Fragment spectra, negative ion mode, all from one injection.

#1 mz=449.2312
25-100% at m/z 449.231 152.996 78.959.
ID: Tentatively the lipid PA 18:1 (C21H39O8P, [M-H]-).
Peaks:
- 78.959 = O3P-
- 152.996 = C3H6O5P-
- 449.231 = C21H38O8P- (precursor)

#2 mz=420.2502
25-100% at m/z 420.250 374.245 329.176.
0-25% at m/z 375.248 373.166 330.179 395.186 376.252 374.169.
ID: Neutral losses: CH2O2 to 374.245. Ranked ion formulas (unconfirmed): C22H34N3O5- 0.71. If C22H34N3O5-: fragments: 374.245 C21H32N3O3-, 329.176 C20H25O4-.

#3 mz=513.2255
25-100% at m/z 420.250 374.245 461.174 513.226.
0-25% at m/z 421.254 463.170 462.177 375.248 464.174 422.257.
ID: Ion formula C26H38ClO8-; adduct and structure open. This ion alone may not settle the call.

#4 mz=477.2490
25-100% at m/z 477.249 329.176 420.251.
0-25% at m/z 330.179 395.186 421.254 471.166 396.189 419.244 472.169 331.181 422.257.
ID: Tentative composition C26H37O8-.
Peaks:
- 329.176 = C20H25O4-
- 395.186 = C24H27O5- loss of C2H10O3
- 419.244 = C24H35O6- loss of C2H2O2
- 420.251 = C24H36O6-•
- 477.249 = C26H37O8- (precursor)

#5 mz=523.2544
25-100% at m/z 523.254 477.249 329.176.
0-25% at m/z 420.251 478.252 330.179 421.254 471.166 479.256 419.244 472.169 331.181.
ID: Tentative composition C27H39O10-.
Peaks:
- 329.176 = C20H25O4-
- 420.251 = C24H36O6-•
- 477.249 = C26H37O8- loss of CH2O2
- 523.254 = C27H39O10- (precursor)

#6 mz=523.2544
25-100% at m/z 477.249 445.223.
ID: Ion formula C27H39O10-; adduct and structure open.
Peaks:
- 445.223 = C25H33O7- loss of C2H6O3
- 477.249 = C26H37O8- loss of CH2O2

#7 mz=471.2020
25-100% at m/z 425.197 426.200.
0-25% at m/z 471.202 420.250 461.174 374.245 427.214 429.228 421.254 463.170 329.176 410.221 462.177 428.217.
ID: Tentative composition C26H31O8-.
Peaks:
- 425.197 = C25H29O6- loss of CH2O2
- 471.202 = C26H31O8- (precursor)

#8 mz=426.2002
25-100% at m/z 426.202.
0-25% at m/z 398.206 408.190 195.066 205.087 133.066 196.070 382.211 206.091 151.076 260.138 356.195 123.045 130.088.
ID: Ion formula C25H29O6-; adduct and structure open. What was isolated is the M+1 isotope of that ion.

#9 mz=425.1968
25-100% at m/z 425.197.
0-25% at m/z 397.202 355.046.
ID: Likely formula C25H30O6 ([M-H]-, ion C25H29O6-). A better scan would help confirm this.
Peaks:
- 397.202 = C24H29O5- loss of CO
- 425.197 = C25H29O6- (precursor)

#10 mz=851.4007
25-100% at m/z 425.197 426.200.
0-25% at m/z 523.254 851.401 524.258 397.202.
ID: Tentative composition C50H59O12-. A better scan would help confirm this.
Peaks:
- 425.197 = C25H29O6-
- 523.254 = C27H39O10-
- 851.401 = C50H59O12- (precursor)

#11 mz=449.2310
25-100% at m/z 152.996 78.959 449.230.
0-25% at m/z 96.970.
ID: Tentatively the lipid LPA 18:2;O (C21H39O8P, [M-H]-).
Peaks:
- 78.959 = O3P-
- 96.970 = H2O4P-
- 152.996 = C3H6O5P-
- 449.230 = C21H38O8P- (precursor)

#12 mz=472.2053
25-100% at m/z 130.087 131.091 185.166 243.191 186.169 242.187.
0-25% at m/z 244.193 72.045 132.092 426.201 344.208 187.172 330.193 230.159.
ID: Tentative composition C26H31O8-. What was isolated is the M+1 isotope of that ion.

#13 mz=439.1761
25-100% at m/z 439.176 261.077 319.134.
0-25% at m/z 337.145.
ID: Likely formula C25H28O7 ([M-H]-, ion C25H27O7-).
Peaks:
- 261.077 = C14H13O5-
- 319.134 = C21H19O3-
- 337.145 = C21H21O4-
- 439.176 = C25H27O7- (precursor)
Structure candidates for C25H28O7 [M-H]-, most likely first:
- CC1=CCC(=O)C2OC(C)(C)OC2CC=Cc2c(C#CCO)ccc(O)c2C(=O)OC1C, p=0.10
- CC(C)=CCc1c(O)ccc(C2(O)COc3c(CC=C(C)C)c(O)cc(O)c3C2=O)c1O, p=0.04
- something else, p=0.86

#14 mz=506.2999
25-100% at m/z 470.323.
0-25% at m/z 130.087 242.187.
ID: Tentative composition C24H45ClN3O6-.
Peaks:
- 130.087 = C6H12NO2-
- 242.187 = C12H24N3O2-
- 470.323 = C24H44N3O6- loss of HCl

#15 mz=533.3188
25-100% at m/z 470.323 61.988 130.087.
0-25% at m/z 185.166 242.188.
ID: Low-mass fragments fit 130.087 C6H12NO2-. Ranked ion formulas (unconfirmed): C24H45N4O9- 0.45.

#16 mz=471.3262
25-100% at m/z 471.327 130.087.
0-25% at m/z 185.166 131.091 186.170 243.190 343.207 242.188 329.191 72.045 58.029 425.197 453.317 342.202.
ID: Likely formula C24H45N3O6 ([M-H]-, ion C24H44N3O6-). What was isolated is the M+1 isotope of that ion.

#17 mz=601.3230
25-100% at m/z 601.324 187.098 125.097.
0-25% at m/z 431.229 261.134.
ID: Tentative composition C30H49O12-.
Peaks:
- 125.097 = C8H13O-
- 187.098 = C9H15O4-
- 261.134 = C12H21O6-
- 431.229 = C21H35O9-
- 601.324 = C30H49O12- (precursor)

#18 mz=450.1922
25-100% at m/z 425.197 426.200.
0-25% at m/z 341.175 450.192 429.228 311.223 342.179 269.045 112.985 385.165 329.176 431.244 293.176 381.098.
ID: Tentative composition C26H28NO6-. A better scan would help confirm this. Much of the strong signal is not assigned to this ion.

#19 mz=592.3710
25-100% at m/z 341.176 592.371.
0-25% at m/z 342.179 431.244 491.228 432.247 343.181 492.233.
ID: Likely formula C30H51N5O7 ([M-H]-, ion C30H50N5O7-). A better scan would help confirm this.
Peaks:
- 341.176 = C21H25O4-
- 431.244 = C25H35O6-
- 592.371 = C30H50N5O7- (precursor)

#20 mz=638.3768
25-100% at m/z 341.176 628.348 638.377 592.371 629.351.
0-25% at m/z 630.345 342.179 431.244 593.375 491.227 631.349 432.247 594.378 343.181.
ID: Ion formula C31H52N5O9-; adduct and structure open. Class: Peptidomimetics. A better scan would help confirm this.
Peaks:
- 341.176 = C21H25O4-
- 431.244 = C25H35O6-
- 592.371 = C30H50N5O7- loss of CH2O2
- 638.377 = C31H52N5O9- (precursor)

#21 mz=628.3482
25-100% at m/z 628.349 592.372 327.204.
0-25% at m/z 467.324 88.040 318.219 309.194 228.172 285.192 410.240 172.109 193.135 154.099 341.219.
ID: Likely formula C30H51N5O7 ([M+Cl]-, ion C30H51ClN5O7-). This ion alone may not settle the call.
Peaks:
- 88.040 = C3H6NO2-
- 154.099 = C7H12N3O-
- 172.109 = C7H14N3O2-
- 193.135 = C11H17N2O-
- 228.172 = C11H22N3O2-
- 285.192 = C13H25N4O3-
- 309.194 = C15H25N4O3-
- 318.219 = C18H28N3O2-
- 327.204 = C15H27N4O4-
- 341.219 = C16H29N4O4-
- 410.240 = C19H32N5O5-
- 467.324 = C24H43N4O5-
- 592.372 = C30H50N5O7- loss of HCl
- 628.349 = C30H51ClN5O7- (precursor)

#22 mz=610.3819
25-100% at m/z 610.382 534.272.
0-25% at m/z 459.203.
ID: Ion formula C30H52N5O8-; adduct and structure open. A better scan would help confirm this.

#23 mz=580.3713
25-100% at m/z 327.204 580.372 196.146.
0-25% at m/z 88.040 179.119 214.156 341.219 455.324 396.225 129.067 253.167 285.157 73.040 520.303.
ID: Likely formula C29H51N5O7 ([M-H]-, ion C29H50N5O7-).
Peaks:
- 73.040 = C2H5N2O-
- 88.040 = C3H6NO2-
- 129.067 = C5H9N2O2-
- 179.119 = C10H15N2O-
- 196.146 = C10H18N3O-
- 214.156 = C10H20N3O2-
- 253.167 = C12H21N4O2-
- 285.157 = C12H21N4O4-
- 327.204 = C15H27N4O4-
- 341.219 = C16H29N4O4-
- 396.225 = C18H30N5O5-
- 455.324 = C23H43N4O5-
- 520.303 = C27H42N3O7- loss of C2H8N2
- 580.372 = C29H50N5O7- (precursor)

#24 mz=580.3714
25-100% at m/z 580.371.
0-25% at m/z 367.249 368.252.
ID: Likely formula C29H51N5O7 ([M-H]-, ion C29H50N5O7-). A better scan would help confirm this.
Peaks:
- 367.249 = C21H35O5-
- 580.371 = C29H50N5O7- (precursor)

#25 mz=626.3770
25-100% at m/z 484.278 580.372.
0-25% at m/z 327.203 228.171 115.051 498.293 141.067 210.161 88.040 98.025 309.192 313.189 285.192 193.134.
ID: Ion formula C30H52N5O9-; adduct and structure open. Class: Peptidomimetics. A better scan would help confirm this.
Peaks:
- 88.040 = C3H6NO2-
- 98.025 = C4H4NO2-
- 115.051 = C4H7N2O2-
- 141.067 = C6H9N2O2-
- 193.134 = C11H17N2O-
- 210.161 = C11H20N3O-
- 228.171 = C11H22N3O2-
- 309.192 = C14H29O7-
- 313.189 = C14H25N4O4-
- 484.278 = C22H38N5O7-
- 498.293 = C23H40N5O7-
- 580.372 = C29H50N5O7- loss of CH2O2

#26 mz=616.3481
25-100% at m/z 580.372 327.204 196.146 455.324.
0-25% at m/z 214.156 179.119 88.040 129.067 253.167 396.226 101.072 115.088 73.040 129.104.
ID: Tentative composition C29H51ClN5O7-.
Peaks:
- 73.040 = C2H5N2O-
- 88.040 = C3H6NO2-
- 101.072 = C4H9N2O-
- 115.088 = C5H11N2O-
- 129.067 = C5H9N2O2-
- 129.104 = C6H13N2O-
- 179.119 = C10H15N2O-
- 196.146 = C10H18N3O-
- 214.156 = C10H20N3O2-
- 253.167 = C12H21N4O2-
- 327.204 = C15H27N4O4-
- 396.226 = C18H30N5O5-
- 455.324 = C23H43N4O5-
- 580.372 = C29H50N5O7- loss of HCl

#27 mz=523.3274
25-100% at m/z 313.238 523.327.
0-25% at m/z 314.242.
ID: Tentative composition C29H47O8-.
Peaks:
- 313.238 = C18H33O4-
- 523.327 = C29H47O8- (precursor)

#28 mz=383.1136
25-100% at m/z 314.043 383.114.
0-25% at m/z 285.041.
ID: Likely formula C21H20O7 ([M-H]-, ion C21H19O7-).
Peaks:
- 285.041 = C15H9O6- loss of C6H10O
- 314.043 = C16H10O7-•
- 383.114 = C21H19O7- (precursor)

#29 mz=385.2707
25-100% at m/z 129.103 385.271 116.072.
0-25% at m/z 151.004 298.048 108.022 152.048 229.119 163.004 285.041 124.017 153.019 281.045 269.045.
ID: Ion formula C20H37N2O5-; adduct and structure open. Class: Carboxylic acids and derivatives. A better scan would help confirm this.
Peaks:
- 108.022 = C6H4O2-•
- 116.072 = C5H10NO2-
- 129.103 = C6H13N2O-
- 152.048 = C8H8O3-•
- 153.019 = C7H5O4-
- 229.119 = C10H17N2O4-
- 385.271 = C20H37N2O5- (precursor)
